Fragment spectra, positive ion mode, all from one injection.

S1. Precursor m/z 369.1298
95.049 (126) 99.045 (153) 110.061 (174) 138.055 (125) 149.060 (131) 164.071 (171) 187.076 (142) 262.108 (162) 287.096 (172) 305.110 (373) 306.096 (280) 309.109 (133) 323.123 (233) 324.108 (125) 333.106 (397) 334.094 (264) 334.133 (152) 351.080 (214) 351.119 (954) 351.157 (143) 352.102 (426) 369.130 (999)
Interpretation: Best ion formula, uncertain: C16H21N2O8+. This scan alone may not settle the call. Estimated probability 0.89. RT 1.0 min.
Peak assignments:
- m/z 369.130 precursor
- m/z 351.119 C16H19N2O7+ (H2O lost)
- m/z 334.094 C16H16NO7+ (H2O + NH3 lost)
- m/z 324.108 C15H18NO7+ (CH3NO lost)
- m/z 309.109 C14H17N2O6+ (C2H4O2 lost)
- m/z 262.108 C14H16NO4+
- m/z 187.076 C12H11O2+
- m/z 164.071 C9H10NO2+
- m/z 149.060 C9H9O2+
- m/z 138.055 C7H8NO2+
- m/z 110.061 C6H8NO+
- m/z 99.045 C5H7O2+
- m/z 95.049 C6H7O+

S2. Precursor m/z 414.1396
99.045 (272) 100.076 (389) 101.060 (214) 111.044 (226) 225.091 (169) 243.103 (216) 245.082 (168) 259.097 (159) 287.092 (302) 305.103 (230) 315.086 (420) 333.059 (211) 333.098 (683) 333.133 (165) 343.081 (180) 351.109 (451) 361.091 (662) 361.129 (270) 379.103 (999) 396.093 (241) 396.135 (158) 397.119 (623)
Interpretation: Best ion formula, uncertain: C18H24NO10+. This scan alone may not settle the call. Estimated probability 0.87. RT 1.0 min.
Peak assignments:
- m/z 379.103 C18H19O9+ (H2O + NH3 lost)
- m/z 351.109 C17H19O8+ (CH5NO2 lost)
- m/z 343.081 C18H15O7+ (H9NO3 lost)
- m/z 333.098 C17H17O7+ (CH7NO3 lost)
- m/z 315.086 C17H15O6+ (CH9NO4 lost)
- m/z 305.103 C16H17O6+
- m/z 287.092 C16H15O5+
- m/z 259.097 C15H15O4+
- m/z 245.082 C14H13O4+
- m/z 243.103 C15H15O3+
- m/z 225.091 C15H13O2+
- m/z 111.044 C6H7O2+
- m/z 101.060 C5H9O2+
- m/z 99.045 C5H7O2+

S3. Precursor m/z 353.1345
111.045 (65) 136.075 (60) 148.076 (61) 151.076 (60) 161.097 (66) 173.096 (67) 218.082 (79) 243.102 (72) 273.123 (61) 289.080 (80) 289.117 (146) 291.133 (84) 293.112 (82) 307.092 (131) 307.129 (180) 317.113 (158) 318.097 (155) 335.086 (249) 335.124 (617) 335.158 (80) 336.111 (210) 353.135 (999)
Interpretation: Best ion formula, uncertain: C16H21N2O7+. Estimated probability 0.75. RT 1.2 min.
Peak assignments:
- m/z 353.135 precursor
- m/z 335.124 C16H19N2O6+ (H2O lost)
- m/z 317.113 C16H17N2O5+ (2 H2O lost)
- m/z 307.129 C15H19N2O5+ (CH2O2 lost)
- m/z 289.117 C12H19NO7+•
- m/z 273.123 C15H17N2O3+ (CH4O4 lost)
- m/z 243.102 C15H15O3+
- m/z 218.082 C12H12NO3+
- m/z 161.097 C11H13O+
- m/z 151.076 C9H11O2+
- m/z 148.076 C9H10NO+
- m/z 136.075 C8H10NO+
- m/z 111.045 C6H7O2+

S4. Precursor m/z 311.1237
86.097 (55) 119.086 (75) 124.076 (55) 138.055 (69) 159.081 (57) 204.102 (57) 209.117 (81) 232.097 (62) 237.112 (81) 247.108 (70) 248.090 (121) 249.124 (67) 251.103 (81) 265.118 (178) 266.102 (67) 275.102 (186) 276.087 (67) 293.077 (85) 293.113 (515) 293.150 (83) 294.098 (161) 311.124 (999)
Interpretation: C14H19N2O6+; most likely C14H18N2O6 as [M+H]+. No structure assigned. Estimated probability 0.85. RT 1.3 min.
Peak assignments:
- m/z 311.124 precursor
- m/z 294.098 C14H16NO6+ (NH3 lost)
- m/z 293.113 C14H17N2O5+ (H2O lost)
- m/z 276.087 C14H14NO5+ (H2O + NH3 lost)
- m/z 251.103 C12H15N2O4+ (C2H4O2 lost)
- m/z 249.124 C13H17N2O3+ (CH2O3 lost)
- m/z 247.108 C13H15N2O3+ (CH2O2 + H2O lost)
- m/z 237.112 C13H17O4+ (CH2N2O2 lost)
- m/z 232.097 C13H14NO3+ (CH5NO3 lost)
- m/z 209.117 C12H17O3+
- m/z 204.102 C12H14NO2+
- m/z 159.081 C11H11O+
- m/z 138.055 C7H8NO2+
- m/z 124.076 C7H10NO+
- m/z 119.086 C9H11+
- m/z 86.097 C5H12N+

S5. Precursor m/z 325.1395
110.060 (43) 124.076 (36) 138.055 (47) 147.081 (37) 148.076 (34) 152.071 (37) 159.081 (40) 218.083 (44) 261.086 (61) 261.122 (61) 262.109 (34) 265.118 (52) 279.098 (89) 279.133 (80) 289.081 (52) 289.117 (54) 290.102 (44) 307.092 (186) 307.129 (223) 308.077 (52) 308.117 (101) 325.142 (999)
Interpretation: C15H21N2O6+; most likely C15H20N2O6 as [M+H]+. No structure assigned. Estimated probability 0.72. RT 0.9 min.
Peak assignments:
- m/z 325.142 precursor
- m/z 307.129 C15H19N2O5+ (H2O lost)
- m/z 279.098 C13H15N2O5+ (C2H6O lost)
- m/z 262.109 C14H16NO4+ (CH5NO2 lost)
- m/z 218.083 C12H12NO3+
- m/z 159.081 C11H11O+
- m/z 152.071 C8H10NO2+
- m/z 148.076 C9H10NO+
- m/z 147.081 C10H11O+
- m/z 138.055 C7H8NO2+
- m/z 124.076 C7H10NO+
- m/z 110.060 C6H8NO+

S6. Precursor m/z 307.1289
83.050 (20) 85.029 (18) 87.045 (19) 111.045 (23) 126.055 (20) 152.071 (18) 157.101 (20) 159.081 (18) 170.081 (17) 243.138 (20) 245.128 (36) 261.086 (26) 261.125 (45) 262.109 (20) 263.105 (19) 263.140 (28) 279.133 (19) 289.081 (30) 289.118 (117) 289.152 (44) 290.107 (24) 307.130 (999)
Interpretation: Best ion formula, uncertain: C15H19N2O5+. Estimated probability 0.88. RT 1.0 min.
Peak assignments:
- m/z 307.130 precursor
- m/z 263.140 C14H19N2O3+ (CO2 lost)
- m/z 262.109 C14H16NO4+ (CH3NO lost)
- m/z 261.125 C14H17N2O3+ (CH2O2 lost)
- m/z 170.081 C8H12NO3+
- m/z 159.081 C11H11O+
- m/z 152.071 C8H10NO2+
- m/z 126.055 C6H8NO2+
- m/z 111.045 C6H7O2+
- m/z 87.045 C4H7O2+
- m/z 85.029 C4H5O2+
- m/z 83.050 C5H7O+
Chance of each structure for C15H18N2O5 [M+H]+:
- COc1ccc(C2NC(=O)N(CCCCC(=O)O)C2=O)cc1 (0.06)
- COc1ccc(CCN2C(=O)NC(CCC(=O)O)C2=O)cc1 (0.04)
- not listed (0.90)

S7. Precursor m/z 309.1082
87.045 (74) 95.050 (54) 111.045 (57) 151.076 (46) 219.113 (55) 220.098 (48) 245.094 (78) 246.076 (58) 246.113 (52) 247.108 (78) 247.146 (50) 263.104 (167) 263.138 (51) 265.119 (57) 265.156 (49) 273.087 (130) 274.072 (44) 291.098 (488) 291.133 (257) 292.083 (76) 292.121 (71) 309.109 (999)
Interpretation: C14H17N2O6+; most likely C14H16N2O6 as [M+H]+. No structure assigned. Estimated probability 0.83. RT 1.0 min.
Peak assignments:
- m/z 309.109 precursor
- m/z 292.083 C14H14NO6+ (NH3 lost)
- m/z 291.098 C14H15N2O5+ (H2O lost)
- m/z 274.072 C14H12NO5+ (H2O + NH3 lost)
- m/z 265.119 C13H17N2O4+ (CO2 lost)
- m/z 263.104 C13H15N2O4+ (CH2O2 lost)
- m/z 247.108 C13H15N2O3+ (CH2O3 lost)
- m/z 245.094 C13H13N2O3+ (CH2O2 + H2O lost)
- m/z 220.098 C12H14NO3+ (C2H3NO3 lost)
- m/z 219.113 C12H15N2O2+ (C2H2O4 lost)
- m/z 151.076 C9H11O2+
- m/z 111.045 C6H7O2+
- m/z 95.050 C6H7O+
- m/z 87.045 C4H7O2+
Chance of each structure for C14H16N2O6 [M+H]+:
- Indicaxanthin, O=C([O-])C1=CC(=CC=[N+]2CCCC2C(=O)O)CC(C(=O)O)N1 (0.10)
- not listed (0.90)

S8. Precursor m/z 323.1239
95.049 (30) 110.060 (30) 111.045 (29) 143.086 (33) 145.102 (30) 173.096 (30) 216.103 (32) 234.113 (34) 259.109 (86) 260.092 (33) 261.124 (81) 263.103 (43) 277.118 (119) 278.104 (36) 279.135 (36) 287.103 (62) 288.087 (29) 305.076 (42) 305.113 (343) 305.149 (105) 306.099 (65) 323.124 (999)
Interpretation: The ion is C15H19N2O6+. RT 1.1 min.

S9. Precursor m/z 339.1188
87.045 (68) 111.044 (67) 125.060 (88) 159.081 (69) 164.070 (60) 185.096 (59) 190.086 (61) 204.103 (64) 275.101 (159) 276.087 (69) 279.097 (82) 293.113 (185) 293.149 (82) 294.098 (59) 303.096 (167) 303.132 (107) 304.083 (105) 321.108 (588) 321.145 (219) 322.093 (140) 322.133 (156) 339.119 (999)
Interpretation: C15H19N2O7+; most likely C15H18N2O7 as [M+H]+. No structure assigned. RT 1.0 min.

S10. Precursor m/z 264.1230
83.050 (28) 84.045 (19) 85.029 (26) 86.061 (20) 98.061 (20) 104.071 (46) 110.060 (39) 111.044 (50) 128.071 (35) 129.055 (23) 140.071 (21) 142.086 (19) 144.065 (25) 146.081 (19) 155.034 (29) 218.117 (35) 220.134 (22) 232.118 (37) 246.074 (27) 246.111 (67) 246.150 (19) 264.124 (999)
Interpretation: The ion is C14H18NO4+. Estimated probability 1.00. RT 1.1 min.
Peak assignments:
- m/z 264.124 precursor
- m/z 220.134 C13H18NO2+ (CO2 lost)
- m/z 155.034 C7H7O4+
- m/z 146.081 C6H12NO3+
- m/z 144.065 C6H10NO3+
- m/z 142.086 C7H12NO2+
- m/z 140.071 C7H10NO2+
- m/z 129.055 C6H9O3+
- m/z 128.071 C6H10NO2+
- m/z 111.044 C6H7O2+
- m/z 110.060 C6H8NO+
- m/z 104.071 C4H10NO2+
- m/z 98.061 C5H8NO+
- m/z 86.061 C4H8NO+
- m/z 85.029 C4H5O2+
- m/z 84.045 C4H6NO+
- m/z 83.050 C5H7O+

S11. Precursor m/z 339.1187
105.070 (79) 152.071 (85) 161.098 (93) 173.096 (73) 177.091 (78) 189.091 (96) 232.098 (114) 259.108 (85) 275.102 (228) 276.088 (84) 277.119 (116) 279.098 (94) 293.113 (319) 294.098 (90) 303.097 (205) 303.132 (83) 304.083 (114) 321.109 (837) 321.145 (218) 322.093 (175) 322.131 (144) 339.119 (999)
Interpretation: C15H19N2O7+; most likely C15H18N2O7 as [M+H]+. No structure assigned. Estimated probability 0.86. RT 1.1 min.
Peak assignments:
- m/z 339.119 precursor
- m/z 322.093 C15H16NO7+ (NH3 lost)
- m/z 321.109 C15H17N2O6+ (H2O lost)
- m/z 304.083 C15H14NO6+ (H2O + NH3 lost)
- m/z 294.098 C14H16NO6+ (CH3NO lost)
- m/z 279.098 C13H15N2O5+ (C2H4O2 lost)
- m/z 277.119 C14H17N2O4+ (CH2O3 lost)
- m/z 276.088 C14H14NO5+ (CH5NO2 lost)
- m/z 275.102 C11H17NO7+•
- m/z 259.108 C14H15N2O3+ (CH4O4 lost)
- m/z 232.098 C13H14NO3+
- m/z 189.091 C12H13O2+
- m/z 177.091 C11H13O2+
- m/z 161.098 C11H13O+
- m/z 152.071 C8H10NO2+
- m/z 105.070 C8H9+

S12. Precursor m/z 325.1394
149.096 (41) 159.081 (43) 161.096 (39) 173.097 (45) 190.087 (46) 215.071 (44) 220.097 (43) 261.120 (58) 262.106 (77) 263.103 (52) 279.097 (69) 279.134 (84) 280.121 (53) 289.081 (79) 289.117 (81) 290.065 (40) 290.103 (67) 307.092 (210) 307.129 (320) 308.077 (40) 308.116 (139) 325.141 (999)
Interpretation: The ion is C15H21N2O6+. This scan alone may not settle the call. Estimated probability 0.96. RT 1.2 min.
Peak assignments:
- m/z 325.141 precursor
- m/z 307.129 C15H19N2O5+ (H2O lost)
- m/z 290.103 C15H16NO5+ (H2O + NH3 lost)
- m/z 263.103 C13H15N2O4+ (C2H6O2 lost)
- m/z 220.097 C12H14NO3+
- m/z 215.071 C13H11O3+
- m/z 190.087 C11H12NO2+
- m/z 161.096 C11H13O+
- m/z 159.081 C11H11O+
- m/z 149.096 C10H13O+

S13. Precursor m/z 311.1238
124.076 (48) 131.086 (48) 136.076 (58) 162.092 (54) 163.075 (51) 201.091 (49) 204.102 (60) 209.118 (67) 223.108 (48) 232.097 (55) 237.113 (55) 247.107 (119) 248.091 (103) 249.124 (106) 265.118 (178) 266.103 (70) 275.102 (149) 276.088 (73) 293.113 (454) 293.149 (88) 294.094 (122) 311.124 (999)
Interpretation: C14H19N2O6+; most likely C14H18N2O6 as [M+H]+. No structure assigned. RT 1.2 min.

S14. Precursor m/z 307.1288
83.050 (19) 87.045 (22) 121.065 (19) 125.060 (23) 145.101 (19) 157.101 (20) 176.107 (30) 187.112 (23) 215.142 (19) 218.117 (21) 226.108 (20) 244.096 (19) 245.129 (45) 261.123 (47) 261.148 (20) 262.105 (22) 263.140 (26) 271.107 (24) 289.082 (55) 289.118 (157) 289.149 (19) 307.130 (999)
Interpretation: Best ion formula, uncertain: C15H19N2O5+. Estimated probability 0.87. RT 1.2 min.
Peak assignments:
- m/z 307.130 precursor
- m/z 289.118 C15H17N2O4+ (H2O lost)
- m/z 263.140 C14H19N2O3+ (CO2 lost)
- m/z 245.129 C14H17N2O2+ (CH2O3 lost)
- m/z 226.108 C11H16NO4+ (C4H3NO lost)
- m/z 218.117 C13H16NO2+ (C2H3NO3 lost)
- m/z 187.112 C13H15O+
- m/z 176.107 C11H14NO+
- m/z 125.060 C7H9O2+
- m/z 121.065 C8H9O+
- m/z 87.045 C4H7O2+
- m/z 83.050 C5H7O+

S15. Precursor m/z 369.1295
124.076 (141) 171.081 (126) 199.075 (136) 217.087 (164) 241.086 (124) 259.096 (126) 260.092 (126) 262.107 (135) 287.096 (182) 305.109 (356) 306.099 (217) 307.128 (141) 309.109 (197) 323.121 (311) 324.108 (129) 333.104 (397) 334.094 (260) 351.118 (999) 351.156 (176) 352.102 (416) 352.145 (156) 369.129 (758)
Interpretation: The ion is C16H21N2O8+. This scan alone may not settle the call. RT 1.4 min.

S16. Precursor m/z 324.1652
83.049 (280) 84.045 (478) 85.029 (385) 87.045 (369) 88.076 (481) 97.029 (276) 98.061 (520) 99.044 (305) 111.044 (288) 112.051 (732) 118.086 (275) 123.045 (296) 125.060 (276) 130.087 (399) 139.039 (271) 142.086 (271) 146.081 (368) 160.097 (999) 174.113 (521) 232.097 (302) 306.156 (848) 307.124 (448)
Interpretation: C13H26NO8+; most likely C13H25NO8 as [M+H]+. No structure assigned. Estimated probability 0.81. RT 0.8 min.
Peak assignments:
- m/z 306.156 C13H24NO7+ (H2O lost)
- m/z 174.113 C8H16NO3+
- m/z 160.097 C7H14NO3+
- m/z 146.081 C6H12NO3+
- m/z 142.086 C7H12NO2+
- m/z 139.039 C7H7O3+
- m/z 130.087 C6H12NO2+
- m/z 125.060 C7H9O2+
- m/z 123.045 C7H7O2+
- m/z 118.086 C5H12NO2+
- m/z 111.044 C6H7O2+
- m/z 99.044 C5H7O2+
- m/z 98.061 C5H8NO+
- m/z 97.029 C5H5O2+
- m/z 88.076 C4H10NO+
- m/z 87.045 C4H7O2+
- m/z 85.029 C4H5O2+
- m/z 84.045 C4H6NO+
- m/z 83.049 C5H7O+

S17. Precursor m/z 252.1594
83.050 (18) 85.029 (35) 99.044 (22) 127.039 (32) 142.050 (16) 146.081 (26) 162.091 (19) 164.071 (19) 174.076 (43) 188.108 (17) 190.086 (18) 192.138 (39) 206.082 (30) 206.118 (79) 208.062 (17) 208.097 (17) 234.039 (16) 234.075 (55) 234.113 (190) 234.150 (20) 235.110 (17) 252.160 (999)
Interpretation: Best ion formula, uncertain: C14H22NO3+. RT 1.2 min.

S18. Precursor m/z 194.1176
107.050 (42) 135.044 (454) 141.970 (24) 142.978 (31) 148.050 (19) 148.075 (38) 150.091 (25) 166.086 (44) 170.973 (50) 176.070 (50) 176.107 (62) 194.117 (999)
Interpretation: C11H16NO2+; most likely C11H15NO2 as [M+H]+. No structure assigned. This scan alone may not settle the call. Estimated probability 0.76. RT 1.0 min.
Peak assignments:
- m/z 194.117 precursor
- m/z 176.107 C11H14NO+ (H2O lost)
- m/z 166.086 C9H12NO2+ (C2H4 lost)
- m/z 150.091 C9H12NO+ (C2H4O lost)
- m/z 148.075 C9H10NO+ (C2H6O lost)
- m/z 135.044 C8H7O2+ (C3H9N lost)
- m/z 107.050 C7H7O+ (C4H9NO lost)

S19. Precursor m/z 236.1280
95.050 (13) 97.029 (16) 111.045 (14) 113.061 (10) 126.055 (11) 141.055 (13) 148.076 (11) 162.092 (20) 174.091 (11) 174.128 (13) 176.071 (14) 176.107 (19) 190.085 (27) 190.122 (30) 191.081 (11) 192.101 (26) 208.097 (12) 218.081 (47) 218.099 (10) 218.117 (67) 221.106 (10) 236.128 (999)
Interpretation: The ion is C13H18NO3+. Estimated probability 0.99. RT 1.3 min.
Peak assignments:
- m/z 236.128 precursor
- m/z 221.106 C12H15NO3+•
- m/z 208.097 C11H14NO3+ (C2H4 lost)
- m/z 176.107 C11H14NO+ (C2H4O2 lost)
- m/z 176.071 C10H10NO2+ (C3H8O lost)
- m/z 174.128 C12H16N+ (CH2O3 lost)
- m/z 174.091 C11H12NO+ (C2H6O2 lost)
- m/z 162.092 C10H12NO+ (C3H6O2 lost)
- m/z 148.076 C9H10NO+ (C4H8O2 lost)
- m/z 141.055 C7H9O3+ (C6H9N lost)
- m/z 126.055 C6H8NO2+
- m/z 113.061 C6H9O2+
- m/z 111.045 C6H7O2+
- m/z 97.029 C5H5O2+
- m/z 95.050 C6H7O+

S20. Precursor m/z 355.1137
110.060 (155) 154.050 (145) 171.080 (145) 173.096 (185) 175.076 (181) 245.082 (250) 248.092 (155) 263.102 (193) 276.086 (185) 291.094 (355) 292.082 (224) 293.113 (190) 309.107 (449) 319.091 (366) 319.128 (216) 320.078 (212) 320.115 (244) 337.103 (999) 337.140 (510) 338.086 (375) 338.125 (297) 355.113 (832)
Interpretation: Best ion formula, uncertain: C15H19N2O8+. This scan alone may not settle the call. RT 1.1 min.

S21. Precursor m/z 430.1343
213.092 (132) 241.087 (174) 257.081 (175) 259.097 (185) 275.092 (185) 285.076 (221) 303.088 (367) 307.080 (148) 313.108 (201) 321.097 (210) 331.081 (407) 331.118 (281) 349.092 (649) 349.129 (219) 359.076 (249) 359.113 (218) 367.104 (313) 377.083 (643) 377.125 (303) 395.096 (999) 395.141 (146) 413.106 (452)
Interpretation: C18H24NO11+; most likely C18H20O11 as [M+NH4]+. No structure assigned. RT 1.3 min.

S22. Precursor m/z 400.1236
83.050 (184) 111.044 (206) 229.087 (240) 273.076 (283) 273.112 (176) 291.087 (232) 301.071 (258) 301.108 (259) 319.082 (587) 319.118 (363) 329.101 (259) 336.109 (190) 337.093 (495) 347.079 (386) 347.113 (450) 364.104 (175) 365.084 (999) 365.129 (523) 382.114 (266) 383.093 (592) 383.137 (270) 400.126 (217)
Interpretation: Best ion formula, uncertain: C17H22NO10+. Estimated probability 0.85. RT 1.4 min.
Peak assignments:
- m/z 400.126 precursor
- m/z 382.114 C17H20NO9+ (H2O lost)
- m/z 364.104 C17H18NO8+ (2 H2O lost)
- m/z 347.079 C17H15O8+ (2 H2O + NH3 lost)
- m/z 337.093 C16H17O8+ (CH5NO2 lost)
- m/z 336.109 C16H18NO7+ (CH2O2 + H2O lost)
- m/z 319.082 C16H15O7+ (CH7NO3 lost)
- m/z 301.071 C16H13O6+ (CH9NO4 lost)
- m/z 291.087 C15H15O6+
- m/z 273.112 C16H17O4+
- m/z 273.076 C15H13O5+
- m/z 229.087 C14H13O3+
- m/z 111.044 C6H7O2+
- m/z 83.050 C5H7O+

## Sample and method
Source given for the study: environmental samples
Mass spectrometer: Q Exactive
Study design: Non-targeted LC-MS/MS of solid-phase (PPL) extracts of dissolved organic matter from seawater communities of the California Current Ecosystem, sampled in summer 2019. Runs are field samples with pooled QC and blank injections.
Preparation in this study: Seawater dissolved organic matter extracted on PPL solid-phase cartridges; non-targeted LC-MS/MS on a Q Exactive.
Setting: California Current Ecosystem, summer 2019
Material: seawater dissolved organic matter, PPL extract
Extract: PPL solid-phase extraction
Study: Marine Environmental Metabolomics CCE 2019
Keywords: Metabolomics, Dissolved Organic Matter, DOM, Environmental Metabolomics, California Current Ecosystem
